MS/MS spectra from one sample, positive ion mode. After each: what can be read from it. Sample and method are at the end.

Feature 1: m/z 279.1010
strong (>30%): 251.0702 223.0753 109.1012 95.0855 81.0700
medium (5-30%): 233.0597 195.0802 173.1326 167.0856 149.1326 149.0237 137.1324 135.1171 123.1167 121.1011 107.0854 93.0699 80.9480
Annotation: Tentative composition C18H15O3+. It comes off at 5.1 min.
Peak assignments: 81.0700: C6H9+; 93.0699: C7H9+; 149.0237: C8H5O3+; 167.0856: C13H11+; 195.0802: C14H11O+ (loss of C4H4O2); 223.0753: C15H11O2+ (loss of C3H4O); 233.0597: C16H9O2+ (loss of C2H6O); 251.0702: C16H11O3+ (loss of C2H4)

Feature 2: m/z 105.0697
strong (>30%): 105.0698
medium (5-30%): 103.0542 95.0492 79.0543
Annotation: Composition C8H9+; not identified further. It comes off at 5.1 min.

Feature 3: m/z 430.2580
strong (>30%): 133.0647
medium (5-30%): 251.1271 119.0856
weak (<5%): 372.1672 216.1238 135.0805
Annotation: Tentative composition C25H36NO5+. It comes off at 5.2 min.
Peak assignments: 119.0856: C9H11+; 133.0647: C9H9O+; 216.1238: C10H18NO4+; 251.1271: C14H19O4+

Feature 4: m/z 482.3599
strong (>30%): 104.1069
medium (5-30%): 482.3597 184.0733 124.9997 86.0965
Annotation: Likely the lipid LPC O-16:0 (C24H52NO6P, [M+H]+). It comes off at 5.2 min.
Peak assignments: 86.0965: C5H12N+; 104.1069: C5H14NO+; 124.9997: C2H6O4P+; 184.0733: C5H15NO4P+; 482.3597: C24H53NO6P+ precursor

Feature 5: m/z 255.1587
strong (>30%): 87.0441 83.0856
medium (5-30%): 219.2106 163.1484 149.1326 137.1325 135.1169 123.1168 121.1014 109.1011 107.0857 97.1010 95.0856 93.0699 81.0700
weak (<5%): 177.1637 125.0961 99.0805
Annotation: Ion C14H23O4+, likely [M+H]+ of C14H22O4; structure open. It comes off at 5.2 min.
Possible structures for C14H22O4 [M+H]+ (probability): 6-(2-methylprop-2-enoyloxy)hexyl 2-methylprop-2-enoate, C=C(C)C(=O)OCCCCCCOC(=O)C(=C)C 47%; 6-but-2-enoyloxyhexyl but-2-enoate, CC=CC(=O)OCCCCCCOC(=O)C=CC 13%; C=C(C)C(=O)OCCC(C)CCOC(=O)C(=C)C 4%; not listed 36%
Peak assignments: 81.0700: C6H9+; 83.0856: C6H11+; 87.0441: C4H7O2+; 93.0699: C7H9+; 95.0856: C7H11+; 97.1010: C7H13+; 107.0857: C8H11+; 109.1011: C8H13+; 121.1014: C9H13+; 123.1168: C9H15+; 125.0961: C8H13O+; 135.1169: C10H15+; 137.1325: C10H17+; 149.1326: C11H17+; 163.1484: C12H19+ (loss of C2H4O4); 177.1637: C13H21+ (loss of CH2O4)

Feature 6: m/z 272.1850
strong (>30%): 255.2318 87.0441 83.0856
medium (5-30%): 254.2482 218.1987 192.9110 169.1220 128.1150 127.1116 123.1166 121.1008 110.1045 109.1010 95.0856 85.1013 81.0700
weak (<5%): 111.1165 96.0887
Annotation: Ion C14H26NO4+, likely [M+NH4]+ of C14H22O4; structure open. It comes off at 5.2 min.
Possible structures for C14H22O4 [M+NH4]+ (probability): 6-(2-methylprop-2-enoyloxy)hexyl 2-methylprop-2-enoate, C=C(C)C(=O)OCCCCCCOC(=O)C(=C)C 25%; 6-but-2-enoyloxyhexyl but-2-enoate, CC=CC(=O)OCCCCCCOC(=O)C=CC 4%; not listed 71%
Peak assignments: 81.0700: C6H9+; 83.0856: C6H11+; 85.1013: C6H13+; 87.0441: C4H7O2+; 95.0856: C7H11+; 109.1010: C8H13+; 111.1165: C8H15+; 121.1008: C9H13+; 123.1166: C9H15+; 127.1116: C8H15O+; 169.1220: C10H17O2+

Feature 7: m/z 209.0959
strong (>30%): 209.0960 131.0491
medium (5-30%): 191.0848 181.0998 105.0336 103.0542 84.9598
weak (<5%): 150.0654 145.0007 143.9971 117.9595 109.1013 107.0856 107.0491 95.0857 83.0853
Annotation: Tentatively Chalcone, O=C(C=Cc1ccccc1)c1ccccc1 (C15H12O, [M+H]+). It comes off at 5.3 min.
Possible structures for C15H12O [M+H]+ (probability): Chalcone, O=C(C=Cc1ccccc1)c1ccccc1 57%; 3,3-diphenylprop-1-en-1-one, O=C=CC(c1ccccc1)c1ccccc1 5%; not listed 38%
Peak assignments: 103.0542: C8H7+; 105.0336: C7H5O+; 131.0491: C9H7O+ (loss of C6H6); 191.0848: C15H11+ (loss of H2O); 209.0960: C15H13O+ precursor

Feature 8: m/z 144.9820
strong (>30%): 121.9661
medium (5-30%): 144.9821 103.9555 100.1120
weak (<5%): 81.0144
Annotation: Reads as inorganic or metal-containing ion. This scan alone may not settle the call. It comes off at 5.3 min.

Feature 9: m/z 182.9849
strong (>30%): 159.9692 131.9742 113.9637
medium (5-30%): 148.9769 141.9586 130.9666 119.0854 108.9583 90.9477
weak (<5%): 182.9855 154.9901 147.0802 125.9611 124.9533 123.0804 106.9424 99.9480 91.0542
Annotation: Reads as inorganic or metal-containing ion. It comes off at 5.4 min.

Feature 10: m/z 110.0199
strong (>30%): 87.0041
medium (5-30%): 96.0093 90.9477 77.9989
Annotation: Likely magnesium adduct ion: MgC2H4N3O+. It comes off at 5.4 min.

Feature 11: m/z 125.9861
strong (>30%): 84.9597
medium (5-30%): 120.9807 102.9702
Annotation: Likely calcium adduct ion: CaC3H4NO2+. It comes off at 5.4 min.

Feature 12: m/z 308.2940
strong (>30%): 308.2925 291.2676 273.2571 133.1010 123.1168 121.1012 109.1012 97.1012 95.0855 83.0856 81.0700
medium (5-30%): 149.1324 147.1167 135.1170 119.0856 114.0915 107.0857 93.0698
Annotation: Tentatively the lipid FA 20:2 amide (C20H37NO, [M+H]+). It comes off at 5.4 min.
Peak assignments: 81.0700: C6H9+; 83.0856: C6H11+; 93.0698: C7H9+; 95.0855: C7H11+; 97.1012: C7H13+; 107.0857: C8H11+; 109.1012: C8H13+; 114.0915: C6H12NO+; 119.0856: C9H11+; 121.1012: C9H13+; 123.1168: C9H15+; 133.1010: C10H13+; 135.1170: C10H15+; 147.1167: C11H15+; 149.1324: C11H17+; 273.2571: C20H33+ (loss of H2O + NH3); 291.2676: C20H35O+ (loss of NH3); 308.2925: C20H38NO+ precursor

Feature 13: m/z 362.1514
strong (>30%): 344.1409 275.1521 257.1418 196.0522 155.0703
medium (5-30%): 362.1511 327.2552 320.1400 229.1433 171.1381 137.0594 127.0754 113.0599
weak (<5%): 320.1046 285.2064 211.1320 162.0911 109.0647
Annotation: Ion C20H25ClNO3+, likely [M+H]+ of C20H24ClNO3; structure open. This scan alone may not settle the call. It comes off at 5.4 min.
Peak assignments: 109.0647: C7H9O+; 113.0599: C6H9O2+; 127.0754: C7H11O2+; 137.0594: C8H9O2+; 155.0703: C8H11O3+; 162.0911: C10H12NO+; 171.1381: C10H19O2+; 196.0522: C10H11ClNO+; 257.1418: C16H19NO2+•; 275.1521: C16H21NO3+•; 320.1400: C18H23ClNO2+ (loss of C2H2O); 344.1409: C20H23ClNO2+ (loss of H2O); 362.1511: C20H25ClNO3+ precursor

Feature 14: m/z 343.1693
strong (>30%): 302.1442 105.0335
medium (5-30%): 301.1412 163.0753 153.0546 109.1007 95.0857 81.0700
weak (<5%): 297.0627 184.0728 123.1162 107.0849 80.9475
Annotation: Tentative composition C19H28NaO2S+. This ion alone may not settle the call. It comes off at 5.4 min.
Peak assignments: 81.0700: C6H9+; 95.0857: C7H11+; 105.0335: C7H5O+; 109.1007: C8H13+; 163.0753: C10H11O2+

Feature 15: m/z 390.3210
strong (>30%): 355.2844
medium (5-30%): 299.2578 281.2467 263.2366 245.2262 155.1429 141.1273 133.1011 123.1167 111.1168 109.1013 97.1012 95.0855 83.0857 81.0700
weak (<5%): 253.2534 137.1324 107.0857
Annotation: Likely the lipid MG 18:1;O (C21H40O5, [M+NH4]+). It comes off at 5.5 min.
Peak assignments: 81.0700: C6H9+; 83.0857: C6H11+; 95.0855: C7H11+; 97.1012: C7H13+; 107.0857: C8H11+; 109.1013: C8H13+; 111.1168: C8H15+; 123.1167: C9H15+; 133.1011: C10H13+; 141.1273: C9H17O+; 155.1429: C10H19O+; 245.2262: C18H29+; 253.2534: C17H33O+; 263.2366: C18H31O+; 281.2467: C18H33O2+; 299.2578: C18H35O3+ (loss of C3H9NO2); 355.2844: C21H39O4+ (loss of H2O + NH3)

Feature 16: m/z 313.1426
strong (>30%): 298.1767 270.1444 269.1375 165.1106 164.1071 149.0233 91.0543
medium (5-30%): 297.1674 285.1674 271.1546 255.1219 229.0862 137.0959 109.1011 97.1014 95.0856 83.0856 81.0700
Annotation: Ion C19H21O4+, likely [M+H]+ of C19H20O4; structure open. It comes off at 5.5 min.

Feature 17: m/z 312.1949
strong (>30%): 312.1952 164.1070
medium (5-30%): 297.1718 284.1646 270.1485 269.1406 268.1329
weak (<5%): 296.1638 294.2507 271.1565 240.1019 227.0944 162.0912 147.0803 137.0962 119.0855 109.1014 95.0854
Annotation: [M+H]+ of C20H25NO2; a weak lead is CC1=CC(=O)C(C(C)C)=CC1=Nc1cc(C(C)C)c(O)cc1C or something close to it. It comes off at 5.5 min.
Possible structures for C20H25NO2 [M+H]+ (probability): CC1=CC(=O)C(C(C)C)=CC1=Nc1cc(C(C)C)c(O)cc1C 41%; not listed 59%
Peak assignments: 137.0962: C9H13O+; 162.0912: C10H12NO+; 164.1070: C10H14NO+; 240.1019: C15H14NO2+ (loss of C5H12); 268.1329: C17H18NO2+ (loss of C3H8); 269.1406: C17H19NO2+•; 270.1485: C17H20NO2+ (loss of C3H6); 284.1646: C18H22NO2+ (loss of C2H4); 296.1638: C19H22NO2+ (loss of CH4); 297.1718: C19H23NO2+•; 312.1952: C20H26NO2+ precursor

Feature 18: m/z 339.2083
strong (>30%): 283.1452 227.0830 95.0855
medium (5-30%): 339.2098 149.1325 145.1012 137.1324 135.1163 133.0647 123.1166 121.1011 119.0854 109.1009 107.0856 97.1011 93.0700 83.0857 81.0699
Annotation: Neutral losses: C4H8 to 283.1452. Low-mass fragments fit 149.1325 C11H17+, 145.1012 C11H13+, 137.1324 C10H17+, 135.1163 C10H15+, 123.1166 C9H15+, 121.1011 C9H13+, 119.0854 C9H11+, 109.1009 C8H13+, 107.0856 C8H11+, 97.1011 C7H13+, 95.0855 C7H11+, 93.0700 C7H9+, 83.0857 C6H11+, 81.0699 C6H9+. Tentative formulas, best first: C20H32ClO2+ (97% of fragment height). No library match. It comes off at 5.5 min.

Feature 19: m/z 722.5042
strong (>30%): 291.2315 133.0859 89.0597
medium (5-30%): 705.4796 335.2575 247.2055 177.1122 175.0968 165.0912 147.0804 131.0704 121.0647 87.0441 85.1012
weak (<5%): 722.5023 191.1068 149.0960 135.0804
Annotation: [M+NH4]+ of C37H68O12; a weak lead is CCCCCCCCCc1ccc(OCCOCCOCCOCCOCCOCCOCCOCCOCCOCCOCCO)cc1 or something close to it. Class: Phenol ethers. It comes off at 5.5 min.
Possible structures for C37H68O12 [M+NH4]+ (probability): CCCCCCCCCc1ccc(OCCOCCOCCOCCOCCOCCOCCOCCOCCOCCOCCO)cc1 37%; CCCCCCC(C)(C)c1ccc(OCCOCCOCCOCCOCCOCCOCCOCCOCCOCCOCCO)cc1 11%; CCC(C)CCC(CC)c1ccc(OCCOCCOCCOCCOCCOCCOCCOCCOCCOCCOCCO)cc1 6%; not listed 46%
Peak assignments: 85.1012: C6H13+; 87.0441: C4H7O2+; 89.0597: C4H9O2+; 121.0647: C8H9O+; 131.0704: C6H11O3+; 133.0859: C6H13O3+; 135.0804: C9H11O+; 147.0804: C10H11O+; 149.0960: C10H13O+; 165.0912: C10H13O2+; 175.0968: C8H15O4+; 177.1122: C8H17O4+; 247.2055: C17H27O+; 291.2315: C19H31O2+; 335.2575: C21H35O3+; 705.4796: C37H69O12+ (loss of NH3); 722.5023: C37H72NO12+ precursor

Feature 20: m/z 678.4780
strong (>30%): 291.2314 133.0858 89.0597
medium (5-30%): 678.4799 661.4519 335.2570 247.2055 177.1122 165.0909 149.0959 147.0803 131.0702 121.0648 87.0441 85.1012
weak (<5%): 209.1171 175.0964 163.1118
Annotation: [M+NH4]+ of C35H64O11; a weak lead is CCCCCCCCCc1ccc(OCCOCCOCCOCCOCCOCCOCCOCCOCCOCCO)cc1 or something close to it. Class: Phenol ethers. It comes off at 5.6 min.
Possible structures for C35H64O11 [M+NH4]+ (probability): CCCCCCCCCc1ccc(OCCOCCOCCOCCOCCOCCOCCOCCOCCOCCO)cc1 18%; CCCCCCC(C)(C)c1ccc(OCCOCCOCCOCCOCCOCCOCCOCCOCCOCCO)cc1 14%; CC(C)CC(C)CC(C)c1ccc(OCCOCCOCCOCCOCCOCCOCCOCCOCCOCCO)cc1 6%; not listed 62%
Peak assignments: 85.1012: C6H13+; 87.0441: C4H7O2+; 89.0597: C4H9O2+; 121.0648: C8H9O+; 131.0702: C6H11O3+; 133.0858: C6H13O3+; 147.0803: C10H11O+; 149.0959: C10H13O+; 163.1118: C11H15O+; 165.0909: C10H13O2+; 175.0964: C8H15O4+; 177.1122: C8H17O4+; 247.2055: C17H27O+; 291.2314: C19H31O2+; 335.2570: C21H35O3+; 661.4519: C35H65O11+ (loss of NH3); 678.4799: C35H68NO11+ precursor

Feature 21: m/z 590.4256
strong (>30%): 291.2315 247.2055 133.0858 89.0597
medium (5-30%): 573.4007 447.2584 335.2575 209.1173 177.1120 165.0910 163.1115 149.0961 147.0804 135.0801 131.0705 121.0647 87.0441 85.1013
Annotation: [M+NH4]+ of C31H56O9; a weak lead is CCCCCCCCCc1ccc(OCCOCCOCCOCCOCCOCCOCCOCCO)cc1 or something close to it. Class: Phenol ethers. It comes off at 5.6 min.
Possible structures for C31H56O9 [M+NH4]+ (probability): CCCCCCCCCc1ccc(OCCOCCOCCOCCOCCOCCOCCOCCO)cc1 30%; CCCCCCC(C)(C)c1ccc(OCCOCCOCCOCCOCCOCCOCCOCCO)cc1 20%; not listed 50%
Peak assignments: 85.1013: C6H13+; 87.0441: C4H7O2+; 121.0647: C8H9O+; 131.0705: C6H11O3+; 135.0801: C9H11O+; 147.0804: C10H11O+; 149.0961: C10H13O+; 163.1115: C11H15O+; 165.0910: C10H13O2+; 209.1173: C12H17O3+; 247.2055: C17H27O+; 291.2315: C19H31O2+; 447.2584: C22H39O9+; 573.4007: C31H57O9+ (loss of NH3)

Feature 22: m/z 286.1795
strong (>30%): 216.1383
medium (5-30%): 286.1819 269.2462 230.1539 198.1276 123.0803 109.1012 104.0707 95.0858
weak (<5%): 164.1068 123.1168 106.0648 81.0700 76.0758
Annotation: Tentative composition C18H24NO2+. It comes off at 5.6 min.
Peak assignments: 81.0700: C6H9+; 95.0858: C7H11+; 104.0707: C4H10NO2+; 109.1012: C8H13+; 123.0803: C8H11O+; 123.1168: C9H15+; 198.1276: C14H16N+ (loss of C4H8O2); 216.1383: C14H18NO+ (loss of C4H6O); 230.1539: C15H20NO+ (loss of C3H4O); 286.1819: C18H24NO2+ precursor

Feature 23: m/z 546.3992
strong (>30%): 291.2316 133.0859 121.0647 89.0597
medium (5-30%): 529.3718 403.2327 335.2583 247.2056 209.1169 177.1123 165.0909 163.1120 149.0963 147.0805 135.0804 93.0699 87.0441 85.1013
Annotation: [M+NH4]+ of C29H52O8; a weak lead is CCCCCCCCCc1ccc(OCCOCCOCCOCCOCCOCCOCCO)cc1 or something close to it. Class: Benzene and substituted derivatives. It comes off at 5.6 min.
Possible structures for C29H52O8 [M+NH4]+ (probability): CCCCCCCCCc1ccc(OCCOCCOCCOCCOCCOCCOCCO)cc1 22%; CCCCCCC(C)(C)c1ccc(OCCOCCOCCOCCOCCOCCOCCO)cc1 18%; not listed 60%
Peak assignments: 85.1013: C6H13+; 87.0441: C4H7O2+; 93.0699: C7H9+; 121.0647: C8H9O+; 135.0804: C9H11O+; 147.0805: C10H11O+; 149.0963: C10H13O+; 163.1120: C11H15O+; 165.0909: C10H13O2+; 209.1169: C12H17O3+; 247.2056: C17H27O+; 291.2316: C19H31O2+; 403.2327: C20H35O8+; 529.3718: C29H53O8+ (loss of NH3)

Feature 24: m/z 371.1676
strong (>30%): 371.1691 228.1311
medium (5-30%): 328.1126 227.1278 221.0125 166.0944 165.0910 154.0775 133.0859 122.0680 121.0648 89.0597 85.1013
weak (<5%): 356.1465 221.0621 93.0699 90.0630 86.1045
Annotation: Low-mass fragments fit 133.0859 C6H13O3+, 121.0648 C8H9O+, 93.0699 C7H9+, 89.0597 C4H9O2+, 85.1013 C6H13+. Commonly read as 133.0859 (polyethylene glycol unit), 89.0597 (polyethylene glycol unit), though other structures fit. Formula: undetermined. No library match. It comes off at 5.6 min.

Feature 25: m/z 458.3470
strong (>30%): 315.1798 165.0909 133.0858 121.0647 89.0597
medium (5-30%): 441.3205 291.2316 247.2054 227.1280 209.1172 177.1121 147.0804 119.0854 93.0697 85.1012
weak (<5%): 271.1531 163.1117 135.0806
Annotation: [M+NH4]+ of C25H44O6; a weak lead is CCCCCCCCCc1ccc(OCCOCCOCCOCCOCCO)cc1 or something close to it. Class: Benzene and substituted derivatives. It comes off at 5.6 min.
Possible structures for C25H44O6 [M+NH4]+ (probability): CCCCCCC(C)(C)c1ccc(OCCOCCOCCOCCOCCO)cc1 28%; CCCCCCCCCc1ccc(OCCOCCOCCOCCOCCO)cc1 14%; not listed 58%
Peak assignments: 85.1012: C6H13+; 93.0697: C7H9+; 119.0854: C9H11+; 121.0647: C8H9O+; 147.0804: C10H11O+; 165.0909: C10H13O2+; 209.1172: C12H17O3+; 227.1280: C12H19O4+; 247.2054: C17H27O+; 315.1798: C16H27O6+; 441.3205: C25H45O6+ (loss of NH3)

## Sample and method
Organism: Homo sapiens
Mass spectrometer: Q Exactive
This injection: extract: methanol-water (1:1); material: tooth powder; method: C18 reverse phase, ESI positive, Q Exactive; clinical group: no disease reported
Project: phase2 1000 teeth
